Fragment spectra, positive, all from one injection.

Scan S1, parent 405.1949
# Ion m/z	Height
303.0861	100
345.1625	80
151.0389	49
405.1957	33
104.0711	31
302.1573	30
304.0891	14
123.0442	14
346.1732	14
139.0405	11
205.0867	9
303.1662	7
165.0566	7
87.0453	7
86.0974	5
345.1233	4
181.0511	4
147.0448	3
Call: Low-mass fragments fit 123.0442 C7H7O2+, 104.0711 C4H10NO2+. Observed at 80 s.

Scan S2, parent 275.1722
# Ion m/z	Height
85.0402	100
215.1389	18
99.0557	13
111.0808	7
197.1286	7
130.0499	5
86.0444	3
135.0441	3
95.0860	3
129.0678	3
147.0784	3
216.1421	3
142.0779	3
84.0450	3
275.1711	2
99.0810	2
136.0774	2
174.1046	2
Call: Low-mass fragments fit 130.0499 C5H8NO3+, 111.0808 C7H11O+, 99.0557 C4H7N2O+, 85.0402 C3H5N2O+. Observed at 86 s.

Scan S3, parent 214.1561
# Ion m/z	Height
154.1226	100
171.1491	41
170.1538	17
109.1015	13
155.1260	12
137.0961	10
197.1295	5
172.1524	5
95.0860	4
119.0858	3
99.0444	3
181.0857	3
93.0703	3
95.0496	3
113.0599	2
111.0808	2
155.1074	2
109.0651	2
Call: Ion C10H20N3O2+, likely [M+H]+ of C10H19N3O2; structure open. Observed at 94 s.
Peak formulas, by exact mass: 197.1295 C10H17N2O2+ (NH3 lost); 171.1491 C9H19N2O+ (HNCO lost); 154.1226 C9H16NO+ (CH4N2O lost); 137.0961 C9H13O+ (CH7N3O lost); 109.1015 C8H13+; 95.0860 C7H11+

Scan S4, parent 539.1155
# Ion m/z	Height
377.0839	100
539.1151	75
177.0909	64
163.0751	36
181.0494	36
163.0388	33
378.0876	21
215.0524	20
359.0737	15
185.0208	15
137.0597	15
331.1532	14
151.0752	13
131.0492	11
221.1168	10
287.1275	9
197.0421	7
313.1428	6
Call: Likely Isochlorogenic acid A, O=C(C=Cc1ccc(O)c(O)c1)OC1CC(O)(C(=O)O)CC(OC(=O)C=Cc2ccc(O)c(O)c2)C1O or a close isomer (C25H24O12, [M+Na]+). Observed at 167 s.
Peak formulas, by exact mass: 539.1151 precursor; 377.0839 C16H18NaO9+; 359.0737 C16H16NaO8+; 287.1275 C17H19O4+; 221.1168 C13H17O3+; 215.0524 C7H12NaO6+; 197.0421 C7H10NaO5+; 185.0208 C9H6NaO3+; 181.0494 C9H9O4+; 177.0909 C11H13O2+; 163.0751 C10H11O2+; 163.0388 C9H7O3+; 151.0752 C9H11O2+; 137.0597 C8H9O2+; 131.0492 C9H7O+
Candidates for C25H24O12 [M+Na]+, with the chance of each: 0.11 Isochlorogenic acid A, O=C(C=Cc1ccc(O)c(O)c1)OC1CC(O)(C(=O)O)CC(OC(=O)C=Cc2ccc(O)c(O)c2)C1O; 0.08 1,4-Dicaffeoylquinic acid, O=C(C=Cc1ccc(O)c(O)c1)OC1C(O)CC(OC(=O)C=Cc2ccc(O)c(O)c2)(C(=O)O)CC1O; 0.04 O=C(C=Cc1ccc(O)c(O)c1)OC1CC(O)(C(=O)O)CC(O)C1OC(=O)C=Cc1cccc(O)c1O; 0.04 3,4-di-O-caffeoylquinic acid, O=C(C=Cc1ccc(O)c(O)c1)OC1CC(O)(C(=O)O)CC(O)C1OC(=O)C=Cc1ccc(O)c(O)c1; 0.03 Cynarin, O=C(C=Cc1ccc(O)c(O)c1)OC1CC(OC(=O)C=Cc2ccc(O)c(O)c2)(C(=O)O)CC(O)C1O; 0.70 something else

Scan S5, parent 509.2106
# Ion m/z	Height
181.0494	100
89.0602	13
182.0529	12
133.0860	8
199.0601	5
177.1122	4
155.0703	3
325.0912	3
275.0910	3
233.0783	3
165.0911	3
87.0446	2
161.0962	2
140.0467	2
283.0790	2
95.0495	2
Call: Low-mass fragments fit 133.0860 C6H13O3+, 89.0602 C4H9O2+. Observed at 177 s.

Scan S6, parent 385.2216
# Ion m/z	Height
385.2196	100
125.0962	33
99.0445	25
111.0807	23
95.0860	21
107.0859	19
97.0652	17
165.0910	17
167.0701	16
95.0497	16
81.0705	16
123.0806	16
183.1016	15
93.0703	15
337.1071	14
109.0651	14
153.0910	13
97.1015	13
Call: Ranked ion formulas (unconfirmed): C20H33O7+ (score 0.79, explains 95%). Assuming C20H33O7+: main product ions: 183.1016 C10H15O3+, 167.0701 C9H11O3+, 165.0910 C10H13O2+, 153.0910 C9H13O2+, 111.0807 C7H11O+, 109.0651 C7H9O+, 107.0859 C8H11+, 99.0445 C5H7O2+, 97.1015 C7H13+, 97.0652 C6H9O+, 95.0860 C7H11+, 95.0497 C6H7O+, 93.0703 C7H9+, 81.0705 C6H9+. Observed at 201 s.

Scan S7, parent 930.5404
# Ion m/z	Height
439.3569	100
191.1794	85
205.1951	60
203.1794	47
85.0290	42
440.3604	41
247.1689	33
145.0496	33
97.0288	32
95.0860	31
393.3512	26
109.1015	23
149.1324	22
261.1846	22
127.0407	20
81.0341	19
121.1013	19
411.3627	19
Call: Tentatively Nudicaucin B, CC1(C)CCC2(C(=O)OC3OC(CO)C(O)C(O)C3O)CCC3(C)C(=CCC4C5(C)CCC(OC6OCC(O)C(OC7OC(CO)C(O)C(O)C7O)C6O)C(C)(C)C5CCC43C)C2C1 or a related isomer (C47H76O17, [M+NH4]+). Class: Prenol lipids. Observed at 244 s.
Peak formulas, by exact mass: 439.3569 C30H47O2+; 411.3627 C29H47O+; 393.3512 C29H45+; 261.1846 C17H25O2+; 247.1689 C16H23O2+; 205.1951 C15H25+; 203.1794 C15H23+; 191.1794 C14H23+; 149.1324 C11H17+; 145.0496 C6H9O4+; 121.1013 C9H13+; 109.1015 C8H13+; 97.0288 C5H5O2+; 95.0860 C7H11+; 85.0290 C4H5O2+; 81.0341 C5H5O+

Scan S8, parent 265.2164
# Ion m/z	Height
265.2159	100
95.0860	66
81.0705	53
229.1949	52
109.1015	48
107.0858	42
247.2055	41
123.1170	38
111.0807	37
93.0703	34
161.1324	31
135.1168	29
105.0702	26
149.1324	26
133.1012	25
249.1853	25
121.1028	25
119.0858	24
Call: Composition C17H29O2+; not identified further. A better scan would help confirm this. Observed at 278 s.
Peak formulas, by exact mass: 265.2159 precursor; 249.1853 C16H25O2+ (CH4 lost); 247.2055 C17H27O+ (H2O lost); 229.1949 C17H25+ (2 H2O lost); 161.1324 C12H17+; 149.1324 C11H17+; 135.1168 C10H15+; 133.1012 C10H13+; 123.1170 C9H15+; 119.0858 C9H11+; 111.0807 C7H11O+; 109.1015 C8H13+; 107.0858 C8H11+; 105.0702 C8H9+; 95.0860 C7H11+; 93.0703 C7H9+; 81.0705 C6H9+

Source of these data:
Listed for the study as a whole: Homo sapiens, environmental samples
MS platform: Orbitrap (Q-Exactive)
Preparation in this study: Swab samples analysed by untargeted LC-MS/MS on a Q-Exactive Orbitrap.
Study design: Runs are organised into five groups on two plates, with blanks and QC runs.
Sample: material: swab
Repository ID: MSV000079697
